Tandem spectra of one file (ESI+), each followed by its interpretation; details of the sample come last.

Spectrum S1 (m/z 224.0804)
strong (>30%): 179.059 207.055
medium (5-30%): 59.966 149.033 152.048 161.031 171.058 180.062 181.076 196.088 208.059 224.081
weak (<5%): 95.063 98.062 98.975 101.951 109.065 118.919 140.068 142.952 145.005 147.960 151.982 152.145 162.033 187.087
Ion formula C13H10N3O+; adduct and structure open. This scan alone may not settle the call. Observed at 3.9 min.

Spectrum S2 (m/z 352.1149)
strong (>30%): 334.105 [C18H17NNaO4+ (loss of H2O)] 352.114 [C18H19NNaO5+ (precursor)]
medium (5-30%): 335.109
weak (<5%): 112.014 123.042 [C5H8NaO2+] 128.062 128.989 141.046 143.001 158.096 [C11H12N+] 160.125 168.030 [C7H6NO4+] 170.915 184.068 198.124 216.054 216.950 231.065 [C13H11O4+] 233.128 234.194 235.065 238.089 239.095 249.126 [C16H18NaO+] 252.942 268.065 273.932 279.141 284.092 [C16H14NO4+ (loss of C2H5NaO)] 290.178 308.126 [C17H19NNaO3+ (loss of CO2)] 312.124 [C18H18NO4+ (loss of HNaO)] 322.168 337.185 342.185 350.105
Ion formula C18H19NNaO5+; adduct and structure open. This scan alone may not settle the call. (p = 0.94). Observed at 4.5 min.

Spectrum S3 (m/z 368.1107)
strong (>30%): 350.101 [C18H17NNaO5+ (loss of H2O)] 368.111 [C18H19NNaO6+ (precursor)]
medium (5-30%): 113.058 [C4H10NaO2+] 119.087 133.088 134.018 138.046 174.143 176.992 184.074 [C10H11NNaO+] 210.068 225.081 226.121 227.015 230.040 234.112 [C13H16NO3+] 237.091 [C16H13O2+] 237.169 244.937 248.028 263.021 263.082 263.999 285.072 [C14H14NaO5+ (loss of C4H5NO)] 287.158 330.183 344.057 351.102 352.108
Best ion formula, uncertain: C18H19NNaO6+. This scan alone may not settle the call. (p = 0.71). Observed at 3.8 min.

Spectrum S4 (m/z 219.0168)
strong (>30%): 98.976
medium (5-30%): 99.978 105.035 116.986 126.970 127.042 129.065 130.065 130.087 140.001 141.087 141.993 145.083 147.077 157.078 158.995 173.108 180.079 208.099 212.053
Reads as inorganic or metal-containing ion. (p = 0.80). Observed at 2.2 min.

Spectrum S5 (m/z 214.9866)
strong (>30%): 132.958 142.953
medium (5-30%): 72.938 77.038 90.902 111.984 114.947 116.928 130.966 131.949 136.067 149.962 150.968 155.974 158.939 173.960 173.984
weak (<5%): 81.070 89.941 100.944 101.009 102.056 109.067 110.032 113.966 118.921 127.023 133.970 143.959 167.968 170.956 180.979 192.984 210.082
Reads as inorganic or metal-containing ion. (p = 0.80). Observed at 1.1 min.

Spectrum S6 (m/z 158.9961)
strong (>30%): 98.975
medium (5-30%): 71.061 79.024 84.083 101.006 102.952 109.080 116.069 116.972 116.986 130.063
Reads as inorganic or metal-containing ion. (p = 0.80). Observed at 0.6 min.

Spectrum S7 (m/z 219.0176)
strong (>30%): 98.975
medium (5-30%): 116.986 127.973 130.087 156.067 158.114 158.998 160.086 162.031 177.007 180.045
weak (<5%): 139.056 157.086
Reads as inorganic or metal-containing ion. (p = 0.80). Observed at 2.8 min.

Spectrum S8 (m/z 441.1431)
strong (>30%): 108.045 [C6H6NO+] 124.086 [C6H10N3+] 186.032 [C6H8N3O2S+] 254.102 [C12H16NO5+] 441.144 [C18H25N4O7S+ (precursor)]
medium (5-30%): 92.049 [C6H6N+] 94.066 [C6H8N+] 121.052 [C7H7NO+•] 122.060 [C7H8NO+] 125.090 134.060 [C8H8NO+] 136.077 145.049 [C6H9O4+] 156.011 [C6H6NO2S+] 187.035 204.043 236.091 [C12H14NO4+] 238.107 [C12H16NO4+] 279.092 [C12H15N4O2S+] 318.063 [C12H16NO7S+] 321.100
weak (<5%): 85.029 [C4H5O2+] 95.063 97.030 98.036 107.059 109.047 118.066 [C8H8N+] 188.030 [C5H6N3O5+] 213.114 220.097 [C12H14NO3+] 252.084 255.107 270.095 [C16H16NOS+] 319.066 320.057
Likely Cc1cc(C)nc(NS(=O)(=O)c2ccc(NC3OC(CO)C(O)C(O)C3O)cc2)n1 (C18H24N4O7S, [M+H]+). (p = 0.77). Observed at 2.0 min.
Possible structures for C18H24N4O7S [M+H]+ (probability): Cc1cc(C)nc(NS(=O)(=O)c2ccc(NC3OC(CO)C(O)C(O)C3O)cc2)n1: 77% | not listed: 23%

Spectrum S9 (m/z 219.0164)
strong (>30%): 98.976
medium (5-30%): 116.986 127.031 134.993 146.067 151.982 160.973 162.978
Reads as inorganic or metal-containing ion. This scan alone may not settle the call. (p = 0.76). Observed at 4.2 min.

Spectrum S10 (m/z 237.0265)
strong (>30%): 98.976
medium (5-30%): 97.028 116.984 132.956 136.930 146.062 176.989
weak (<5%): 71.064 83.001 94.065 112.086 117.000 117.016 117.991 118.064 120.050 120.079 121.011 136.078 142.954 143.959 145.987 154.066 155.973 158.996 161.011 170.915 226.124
Reads as inorganic or metal-containing ion. This scan alone may not settle the call. (p = 0.77). Observed at 0.8 min.

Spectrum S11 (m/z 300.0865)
strong (>30%): 282.075 [C16H12NO4+ (loss of H2O)]
medium (5-30%): 133.061 160.993 198.090 210.089 216.946 283.081 284.092
weak (<5%): 98.975 107.087 133.855 136.076 137.001 137.097 138.969 142.999 154.048 157.082 158.978 179.051 180.984 187.072 198.927 199.096 200.099 200.995 209.022 209.045 217.080 226.084 226.193 234.958 248.026 256.093 259.069 300.082
Likely formula C16H13NO5 ([M+H]+, ion C16H14NO5+). This scan alone may not settle the call. (p = 0.72). Observed at 3.7 min.

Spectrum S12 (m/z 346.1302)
strong (>30%): 282.076 [C16H12NO4+ (loss of C2H8O2)] 300.086 [C16H14NO5+ (loss of C2H6O)]
medium (5-30%): 196.078 254.079 [C12H14O6+•] 283.083 298.072 [C16H12NO5+ (loss of C2H8O)] 299.075 301.091
weak (<5%): 82.055 86.098 98.984 101.060 [C5H9O2+] 109.105 110.072 133.032 135.037 136.060 141.029 149.060 154.130 185.075 197.051 198.093 204.101 206.082 210.089 228.102 229.069 238.088 239.088 240.064 256.058 267.047 297.094 318.101 335.693
Likely formula C18H19NO6 ([M+H]+, ion C18H20NO6+). (p = 0.83). Observed at 3.8 min.

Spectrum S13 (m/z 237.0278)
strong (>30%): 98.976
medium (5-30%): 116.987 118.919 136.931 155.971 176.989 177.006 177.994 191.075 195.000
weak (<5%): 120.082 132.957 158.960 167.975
Reads as inorganic or metal-containing ion. (p = 0.80). Observed at 1.3 min.

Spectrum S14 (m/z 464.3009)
strong (>30%): 335.237 [C24H31O+] 336.242 353.248 [C24H33O2+] 428.279 [C26H38NO4+ (loss of 2 H2O)]
medium (5-30%): 133.101 [C10H13+] 158.080 159.116 [C12H15+] 163.112 [C11H15O+] 175.115 197.133 [C15H17+] 199.147 [C15H19+] 209.131 [C16H17+] 210.079 213.164 [C16H21+] 225.165 [C17H21+] 226.169 227.142 [C16H19O+] 228.145 235.148 [C18H19+] 243.138 [C16H19O2+] 245.154 [C16H21O2+] 251.178 [C19H23+] 253.157 291.209 302.179 307.241 [C23H31+] 317.228 [C24H29+] 318.227 [C16H32NO5+] 328.197 354.254 [C24H34O2+•] 410.270 [C26H36NO3+ (loss of 3 H2O)] 411.279 429.288 446.294 447.289 464.299 [C26H42NO6+ (precursor)]
Tentatively 7-oxo-glycodeoxycholate, CC(CCC(=O)NCC(=O)O)C1CCC2C3C(=O)CC4CC(O)CCC4(C)C3CC(O)C12C (C26H41NO6, [M+H]+). (p = 0.60). Observed at 4.4 min.
Possible structures for C26H41NO6 [M+H]+ (probability): 7-oxo-glycodeoxycholate, CC(CCC(=O)NCC(=O)O)C1CCC2C3C(=O)CC4CC(O)CCC4(C)C3CC(O)C12C: 60% | not listed: 40%

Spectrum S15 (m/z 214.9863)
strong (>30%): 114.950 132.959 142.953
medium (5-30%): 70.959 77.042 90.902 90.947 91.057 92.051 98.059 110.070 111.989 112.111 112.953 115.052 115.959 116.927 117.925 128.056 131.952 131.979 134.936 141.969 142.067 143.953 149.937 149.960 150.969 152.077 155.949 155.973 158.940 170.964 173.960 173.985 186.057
Reads as inorganic or metal-containing ion. (p = 0.80). Observed at 2.4 min.

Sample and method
Acquired on: impact
This injection: time: 72 h; setting: static 24-well plate, 37 C; run type: medium control; medium: SCFM3 artificial sputum medium
Dataset: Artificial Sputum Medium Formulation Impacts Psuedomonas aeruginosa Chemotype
